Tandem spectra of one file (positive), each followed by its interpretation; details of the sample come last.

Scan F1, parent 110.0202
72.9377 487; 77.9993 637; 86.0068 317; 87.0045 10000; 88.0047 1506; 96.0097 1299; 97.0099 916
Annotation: Reads as magnesium adduct ion (MgC2H4N3O+). A better scan would help confirm this. RT 5.8 min.

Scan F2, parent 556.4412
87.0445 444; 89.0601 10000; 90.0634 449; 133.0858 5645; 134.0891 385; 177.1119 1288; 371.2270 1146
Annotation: Likely Octaethylene glycol monododecyl ether, CCCCCCCCCCCCOCCOCCOCCOCCOCCOCCOCCOCCO or a close isomer (C28H58O9, [M+NH4]+). Likely class: Organooxygen compounds. RT 5.8 min.
Assigned peaks: m/z 87.0445 C4H7O2+; m/z 89.0601 C4H9O2+; m/z 133.0858 C6H13O3+; m/z 177.1119 C8H17O4+
Chance of each structure for C28H58O9 [M+NH4]+: Octaethylene glycol monododecyl ether, CCCCCCCCCCCCOCCOCCOCCOCCOCCOCCOCCOCCO: 0.74; something else: 0.26

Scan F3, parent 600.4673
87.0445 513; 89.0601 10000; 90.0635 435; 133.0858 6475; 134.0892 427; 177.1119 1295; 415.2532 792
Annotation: Likely Polidocanol, CCCCCCCCCCCCOCCOCCOCCOCCOCCOCCOCCOCCOCCO or a close isomer (C30H62O10, [M+NH4]+). Likely class: Organooxygen compounds. RT 5.8 min.
Assigned peaks: m/z 87.0445 C4H7O2+; m/z 89.0601 C4H9O2+; m/z 133.0858 C6H13O3+; m/z 177.1119 C8H17O4+
Chance of each structure for C30H62O10 [M+NH4]+: Polidocanol, CCCCCCCCCCCCOCCOCCOCCOCCOCCOCCOCCOCCOCCO: 0.86; something else: 0.14

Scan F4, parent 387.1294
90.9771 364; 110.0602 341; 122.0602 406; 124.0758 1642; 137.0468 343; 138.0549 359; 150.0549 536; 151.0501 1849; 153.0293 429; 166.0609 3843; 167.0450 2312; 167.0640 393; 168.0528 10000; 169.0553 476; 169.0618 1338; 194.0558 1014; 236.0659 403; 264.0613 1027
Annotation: [M+H]+ of C18H18N4O6; a weak lead is COc1ccc(N=NC(C(C)=O)C(=O)Nc2ccccc2OC)c([N+](=O)[O-])c1 or something close to it. RT 5.8 min.
Assigned peaks: m/z 122.0602 C7H8NO+; m/z 124.0758 C7H10NO+; m/z 150.0549 C8H8NO2+; m/z 151.0501 C7H7N2O2+; m/z 153.0293 C6H5N2O3+; m/z 166.0609 C7H8N3O2+; m/z 167.0450 C7H7N2O3+; m/z 168.0528 C7H8N2O3+•; m/z 169.0618 C7H9N2O3+; m/z 194.0558 C8H8N3O3+; m/z 264.0613 C11H10N3O5+
Chance of each structure for C18H18N4O6 [M+H]+: COc1ccc(N=NC(C(C)=O)C(=O)Nc2ccccc2OC)c([N+](=O)[O-])c1: 0.33; COc1cc([N+](=O)[O-])ccc1N=NC(C(C)=O)C(=O)Nc1ccccc1OC: 0.23; something else: 0.44

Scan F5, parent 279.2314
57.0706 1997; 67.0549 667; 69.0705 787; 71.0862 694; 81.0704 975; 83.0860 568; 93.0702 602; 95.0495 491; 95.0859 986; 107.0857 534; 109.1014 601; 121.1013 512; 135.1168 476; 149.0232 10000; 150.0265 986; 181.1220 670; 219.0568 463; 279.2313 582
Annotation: Composition C18H31O2+; not identified further. Much of the strong signal is not assigned to this ion. RT 5.8 min.

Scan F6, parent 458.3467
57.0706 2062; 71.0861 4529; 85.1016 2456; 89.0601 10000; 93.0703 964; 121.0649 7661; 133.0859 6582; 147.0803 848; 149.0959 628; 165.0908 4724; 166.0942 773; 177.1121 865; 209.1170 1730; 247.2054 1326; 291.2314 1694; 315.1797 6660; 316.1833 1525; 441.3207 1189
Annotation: [M+NH4]+ of C25H44O6; a weak lead is CCCCCCC(C)(C)c1ccc(OCCOCCOCCOCCOCCO)cc1 or something close to it. RT 5.8 min.
Assigned peaks: m/z 57.0706 C4H9+; m/z 71.0861 C5H11+; m/z 85.1016 C6H13+; m/z 93.0703 C7H9+; m/z 121.0649 C8H9O+; m/z 147.0803 C10H11O+; m/z 149.0959 C10H13O+; m/z 165.0908 C10H13O2+; m/z 209.1170 C12H17O3+; m/z 247.2054 C17H27O+; m/z 441.3207 C25H45O6+ (loss of NH3)
Chance of each structure for C25H44O6 [M+NH4]+: CCCCCCC(C)(C)c1ccc(OCCOCCOCCOCCOCCO)cc1: 0.20; CCCCCCCCCc1ccc(OCCOCCOCCOCCOCCO)cc1: 0.12; something else: 0.68

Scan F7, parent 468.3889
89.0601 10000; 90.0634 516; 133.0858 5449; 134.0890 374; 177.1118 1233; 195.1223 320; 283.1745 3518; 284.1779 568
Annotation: Likely formula C24H50O7 ([M+NH4]+, ion C24H54NO7+). Likely class: Organooxygen compounds. RT 5.9 min.
Chance of each structure for C24H50O7 [M+NH4]+: Hexaethylene glycol monododecyl ether, CCCCCCCCCCCCOCCOCCOCCOCCOCCOCCO: 0.38; CCCCCCCCCCC(C)OCCOCCOCCOCCOCCOCCO (in silico): 0.05; something else: 0.57

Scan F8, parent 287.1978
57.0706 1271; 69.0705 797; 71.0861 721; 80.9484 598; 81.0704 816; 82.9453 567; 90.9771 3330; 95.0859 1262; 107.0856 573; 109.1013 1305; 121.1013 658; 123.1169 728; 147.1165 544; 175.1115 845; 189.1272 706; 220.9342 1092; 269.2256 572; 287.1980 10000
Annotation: Composition C17H28NaO2+; not identified further. This ion alone may not settle the call. RT 5.9 min.
Assigned peaks: m/z 57.0706 C4H9+; m/z 69.0705 C5H9+; m/z 71.0861 C5H11+; m/z 81.0704 C6H9+; m/z 95.0859 C7H11+; m/z 107.0856 C8H11+; m/z 109.1013 C8H13+; m/z 121.1013 C9H13+; m/z 123.1169 C9H15+; m/z 147.1165 C11H15+; m/z 175.1115 C12H15O+; m/z 189.1272 C13H17O+ (loss of C4H11NaO); m/z 287.1980 C17H28NaO2+ (precursor)

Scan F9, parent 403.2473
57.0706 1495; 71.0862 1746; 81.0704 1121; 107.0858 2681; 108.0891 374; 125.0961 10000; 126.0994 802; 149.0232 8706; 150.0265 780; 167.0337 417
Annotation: Likely formula C24H34O5 ([M+H]+, ion C24H35O5+). Likely class: Benzene and substituted derivatives. RT 5.9 min.
Assigned peaks: m/z 57.0706 C4H9+; m/z 71.0862 C5H11+; m/z 81.0704 C6H9+; m/z 107.0858 C8H11+; m/z 125.0961 C8H13O+; m/z 149.0232 C8H5O3+; m/z 167.0337 C8H7O4+

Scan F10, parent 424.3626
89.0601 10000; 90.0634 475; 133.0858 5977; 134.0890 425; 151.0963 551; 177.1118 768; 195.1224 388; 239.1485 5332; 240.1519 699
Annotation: Likely Laureth-5, CCCCCCCCCCCCOCCOCCOCCOCCOCCO or a close isomer (C22H46O6, [M+NH4]+). Likely class: Organooxygen compounds. RT 5.9 min.
Assigned peaks: m/z 151.0963 C6H15O4+; m/z 239.1485 C10H23O6+
Chance of each structure for C22H46O6 [M+NH4]+: Laureth-5, CCCCCCCCCCCCOCCOCCOCCOCCOCCO: 0.49; CCCCCCCCCCC(C)OCCOCCOCCOCCOCCO: 0.17; CCCCCCCCCC(CC)OCCOCCOCCOCCOCCO: 0.09; CCCCCCCC(CCCC)OCCOCCOCCOCCOCCO: 0.04; something else: 0.21

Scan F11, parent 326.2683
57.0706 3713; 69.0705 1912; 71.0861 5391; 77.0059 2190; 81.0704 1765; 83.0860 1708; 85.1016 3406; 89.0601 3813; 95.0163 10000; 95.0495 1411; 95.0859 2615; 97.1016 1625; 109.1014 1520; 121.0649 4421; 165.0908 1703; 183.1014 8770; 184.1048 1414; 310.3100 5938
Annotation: Likely formula C19H32O3 ([M+NH4]+, ion C19H36NO3+). RT 5.9 min.
Assigned peaks: m/z 57.0706 C4H9+; m/z 69.0705 C5H9+; m/z 71.0861 C5H11+; m/z 81.0704 C6H9+; m/z 83.0860 C6H11+; m/z 85.1016 C6H13+; m/z 95.0495 C6H7O+; m/z 95.0859 C7H11+; m/z 97.1016 C7H13+; m/z 109.1014 C8H13+; m/z 121.0649 C8H9O+; m/z 165.0908 C10H13O2+; m/z 183.1014 C10H15O3+

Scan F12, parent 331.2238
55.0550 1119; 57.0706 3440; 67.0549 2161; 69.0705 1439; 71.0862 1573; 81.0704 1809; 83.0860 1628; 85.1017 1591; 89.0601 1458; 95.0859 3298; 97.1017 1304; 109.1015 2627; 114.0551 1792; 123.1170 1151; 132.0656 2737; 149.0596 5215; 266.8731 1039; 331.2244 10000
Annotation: Likely formula C19H32O3 ([M+Na]+, ion C19H32NaO3+). This ion alone may not settle the call. RT 5.9 min.
Assigned peaks: m/z 55.0550 C4H7+; m/z 57.0706 C4H9+; m/z 67.0549 C5H7+; m/z 69.0705 C5H9+; m/z 71.0862 C5H11+; m/z 81.0704 C6H9+; m/z 83.0860 C6H11+; m/z 85.1017 C6H13+; m/z 95.0859 C7H11+; m/z 97.1017 C7H13+; m/z 109.1015 C8H13+; m/z 123.1170 C9H15+; m/z 149.0596 C9H9O2+; m/z 331.2244 C19H32NaO3+ (precursor)

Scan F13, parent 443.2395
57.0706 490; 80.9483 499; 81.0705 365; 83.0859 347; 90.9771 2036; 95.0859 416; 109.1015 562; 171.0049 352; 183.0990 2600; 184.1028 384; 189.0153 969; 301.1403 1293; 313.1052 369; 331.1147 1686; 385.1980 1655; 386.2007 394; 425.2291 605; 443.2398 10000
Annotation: Likely formula C24H36O6 ([M+Na]+, ion C24H36NaO6+). RT 5.9 min.

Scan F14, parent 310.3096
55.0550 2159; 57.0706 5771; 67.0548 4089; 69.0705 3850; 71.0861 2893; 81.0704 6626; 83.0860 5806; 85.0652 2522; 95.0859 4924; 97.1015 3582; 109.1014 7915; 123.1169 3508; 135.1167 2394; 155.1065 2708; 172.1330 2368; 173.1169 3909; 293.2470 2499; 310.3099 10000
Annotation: Tentatively the lipid FA 20:1 amide (C20H39NO, [M+H]+). A better scan would help confirm this. RT 5.9 min.
Assigned peaks: m/z 55.0550 C4H7+; m/z 57.0706 C4H9+; m/z 67.0548 C5H7+; m/z 69.0705 C5H9+; m/z 71.0861 C5H11+; m/z 81.0704 C6H9+; m/z 83.0860 C6H11+; m/z 85.0652 C5H9O+; m/z 95.0859 C7H11+; m/z 97.1015 C7H13+; m/z 109.1014 C8H13+; m/z 123.1169 C9H15+; m/z 135.1167 C10H15+; m/z 310.3099 C20H40NO+ (precursor)

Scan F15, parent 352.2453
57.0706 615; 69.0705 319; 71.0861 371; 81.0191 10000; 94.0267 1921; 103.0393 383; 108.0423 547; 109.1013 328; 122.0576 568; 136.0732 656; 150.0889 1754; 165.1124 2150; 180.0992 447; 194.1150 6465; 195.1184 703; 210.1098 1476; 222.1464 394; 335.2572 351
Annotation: Likely formula C18H35NO4 ([M+Na]+, ion C18H35NNaO4+). RT 5.9 min.
Assigned peaks: m/z 57.0706 C4H9+; m/z 81.0191 CH5O4+; m/z 94.0267 C3H5NNaO+; m/z 108.0423 C4H7NNaO+; m/z 122.0576 C5H9NNaO+; m/z 136.0732 C6H11NNaO+; m/z 150.0889 C7H13NNaO+; m/z 165.1124 C7H17O4+; m/z 180.0992 C8H15NNaO2+; m/z 194.1150 C9H17NNaO2+; m/z 210.1098 C9H17NNaO3+
Chance of each structure for C18H35NO4 [M+Na]+: CCCCCCCCC1OOC(CCCCCCCC(N)=O)O1 (in silico): 0.19; something else: 0.81

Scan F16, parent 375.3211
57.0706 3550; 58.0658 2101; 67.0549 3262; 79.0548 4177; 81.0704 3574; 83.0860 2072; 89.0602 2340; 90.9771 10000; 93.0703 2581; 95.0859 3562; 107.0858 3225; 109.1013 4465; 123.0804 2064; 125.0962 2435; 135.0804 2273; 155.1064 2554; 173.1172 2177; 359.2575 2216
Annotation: By mass alone: 173.1172 C9H17O3+, 135.0804 C9H11O+, 125.0962 C8H13O+, 123.0804 C8H11O+, 109.1013 C8H13+, 107.0858 C8H11+, 95.0859 C7H11+, 93.0703 C7H9+, 89.0602 C4H9O2+, 83.0860 C6H11+, 81.0704 C6H9+, 79.0548 C6H7+. Possible markers: 89.0602 (polyethylene glycol unit). RT 5.9 min.

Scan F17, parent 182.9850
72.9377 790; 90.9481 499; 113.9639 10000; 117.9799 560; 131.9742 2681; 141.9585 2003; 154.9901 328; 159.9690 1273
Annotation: Reads as inorganic or metal-containing ion. RT 5.9 min.

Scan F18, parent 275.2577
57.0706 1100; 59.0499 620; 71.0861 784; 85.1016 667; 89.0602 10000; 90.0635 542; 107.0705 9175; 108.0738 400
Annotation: Likely 2-(2-dodecoxyethoxy)ethanol, CCCCCCCCCCCCOCCOCCO or a close isomer (C16H34O3, [M+H]+). Likely class: Organooxygen compounds. RT 5.9 min.
Assigned peaks: m/z 57.0706 C4H9+; m/z 59.0499 C3H7O+; m/z 71.0861 C5H11+; m/z 85.1016 C6H13+; m/z 107.0705 C4H11O3+
Chance of each structure for C16H34O3 [M+H]+: 2-(2-dodecoxyethoxy)ethanol, CCCCCCCCCCCCOCCOCCO: 0.74; something else: 0.26

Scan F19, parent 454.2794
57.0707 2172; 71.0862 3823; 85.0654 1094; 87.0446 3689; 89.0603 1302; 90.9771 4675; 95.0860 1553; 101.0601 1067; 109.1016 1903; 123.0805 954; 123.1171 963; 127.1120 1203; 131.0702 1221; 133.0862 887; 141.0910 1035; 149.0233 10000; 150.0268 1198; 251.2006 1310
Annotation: Best ion formula, uncertain: C24H40NO7+. This ion alone may not settle the call. RT 6.0 min.
Assigned peaks: m/z 57.0707 C4H9+; m/z 71.0862 C5H11+; m/z 85.0654 C5H9O+; m/z 87.0446 C4H7O2+; m/z 95.0860 C7H11+; m/z 101.0601 C5H9O2+; m/z 109.1016 C8H13+; m/z 123.0805 C8H11O+; m/z 123.1171 C9H15+; m/z 127.1120 C8H15O+; m/z 131.0702 C6H11O3+; m/z 141.0910 C8H13O2+; m/z 149.0233 C8H5O3+; m/z 251.2006 C16H27O2+

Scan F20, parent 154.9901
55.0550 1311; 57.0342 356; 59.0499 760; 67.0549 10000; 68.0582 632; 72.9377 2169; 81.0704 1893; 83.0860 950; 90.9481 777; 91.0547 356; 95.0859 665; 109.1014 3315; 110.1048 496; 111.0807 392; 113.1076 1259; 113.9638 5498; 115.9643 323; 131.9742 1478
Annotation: Reads as iron adduct ion (FeC4H7N2O+). RT 6.0 min.

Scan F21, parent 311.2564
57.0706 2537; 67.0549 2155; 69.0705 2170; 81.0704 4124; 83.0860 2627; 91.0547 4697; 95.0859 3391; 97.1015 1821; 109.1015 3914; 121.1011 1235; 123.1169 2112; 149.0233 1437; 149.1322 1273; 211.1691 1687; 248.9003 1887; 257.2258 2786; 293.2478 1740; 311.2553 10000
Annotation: Losses from the precursor: H2O to 293.2478, 3 H2O to 257.2258. By mass alone: 123.1169 C9H15+, 121.1011 C9H13+, 109.1015 C8H13+, 97.1015 C7H13+, 95.0859 C7H11+, 91.0547 C7H7+, 83.0860 C6H11+, 81.0704 C6H9+, 69.0705 C5H9+. Possible markers: 91.0547 (benzyl or tropylium). RT 6.0 min.

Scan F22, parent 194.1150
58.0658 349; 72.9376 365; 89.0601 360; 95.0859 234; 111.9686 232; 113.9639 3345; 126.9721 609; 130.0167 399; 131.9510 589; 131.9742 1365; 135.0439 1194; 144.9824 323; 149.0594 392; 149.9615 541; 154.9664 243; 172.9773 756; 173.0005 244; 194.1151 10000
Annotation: Reads as inorganic or metal-containing ion. A better scan would help confirm this. RT 6.0 min.

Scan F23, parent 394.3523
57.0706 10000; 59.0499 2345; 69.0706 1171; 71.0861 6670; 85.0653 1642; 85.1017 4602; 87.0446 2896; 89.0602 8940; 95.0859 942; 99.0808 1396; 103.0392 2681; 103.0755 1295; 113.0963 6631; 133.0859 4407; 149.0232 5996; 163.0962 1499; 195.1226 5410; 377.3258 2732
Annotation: [M+NH4]+ of C21H44O5; a weak lead is 2-[2-[2-(2-tridecoxyethoxy)ethoxy]ethoxy]ethanol, CCCCCCCCCCCCCOCCOCCOCCOCCO or something close to it. Likely class: Organooxygen compounds. RT 6.0 min.
Assigned peaks: m/z 57.0706 C4H9+; m/z 59.0499 C3H7O+; m/z 69.0706 C5H9+; m/z 71.0861 C5H11+; m/z 85.0653 C5H9O+; m/z 85.1017 C6H13+; m/z 87.0446 C4H7O2+; m/z 95.0859 C7H11+; m/z 99.0808 C6H11O+; m/z 103.0392 C4H7O3+; m/z 103.0755 C5H11O2+; m/z 113.0963 C7H13O+; m/z 163.0962 C7H15O4+; m/z 195.1226 C8H19O5+; m/z 377.3258 C21H45O5+ (loss of NH3)
Chance of each structure for C21H44O5 [M+NH4]+: 2-[2-[2-(2-tridecoxyethoxy)ethoxy]ethoxy]ethanol, CCCCCCCCCCCCCOCCOCCOCCOCCO: 0.23; 2-[2-[2-[2-(11-methyldodecoxy)ethoxy]ethoxy]ethoxy]ethanol, CC(C)CCCCCCCCCCOCCOCCOCCOCCO: 0.06; something else: 0.71

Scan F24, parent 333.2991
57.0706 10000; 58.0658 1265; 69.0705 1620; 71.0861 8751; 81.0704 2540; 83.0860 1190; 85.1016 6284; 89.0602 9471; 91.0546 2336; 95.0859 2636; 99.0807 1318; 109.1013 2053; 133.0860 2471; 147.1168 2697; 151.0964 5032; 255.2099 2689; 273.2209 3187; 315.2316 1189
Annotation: [M+H]+ of C19H40O4; a weak lead is 2-[2-(2-tridecoxyethoxy)ethoxy]ethanol, CCCCCCCCCCCCCOCCOCCOCCO or something close to it. RT 6.0 min.
Assigned peaks: m/z 57.0706 C4H9+; m/z 69.0705 C5H9+; m/z 71.0861 C5H11+; m/z 81.0704 C6H9+; m/z 83.0860 C6H11+; m/z 85.1016 C6H13+; m/z 91.0546 C7H7+; m/z 95.0859 C7H11+; m/z 99.0807 C6H11O+; m/z 109.1013 C8H13+; m/z 147.1168 C11H15+; m/z 151.0964 C6H15O4+
Chance of each structure for C19H40O4 [M+H]+: 2-[2-(2-tridecoxyethoxy)ethoxy]ethanol, CCCCCCCCCCCCCOCCOCCOCCO: 0.37; something else: 0.63

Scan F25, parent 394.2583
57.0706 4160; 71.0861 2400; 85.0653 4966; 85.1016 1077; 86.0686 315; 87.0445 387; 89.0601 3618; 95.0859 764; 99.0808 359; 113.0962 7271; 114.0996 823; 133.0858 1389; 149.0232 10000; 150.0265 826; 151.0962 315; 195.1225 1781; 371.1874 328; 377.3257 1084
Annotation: Likely formula C22H32O5 ([M+NH4]+, ion C22H36NO5+). RT 6.0 min.
Assigned peaks: m/z 57.0706 C4H9+; m/z 71.0861 C5H11+; m/z 85.0653 C5H9O+; m/z 85.1016 C6H13+; m/z 95.0859 C7H11+; m/z 113.0962 C7H13O+; m/z 149.0232 C8H5O3+; m/z 195.1225 C8H19O5+

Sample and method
MS platform: Q Exactive
Run type: blank
Dataset: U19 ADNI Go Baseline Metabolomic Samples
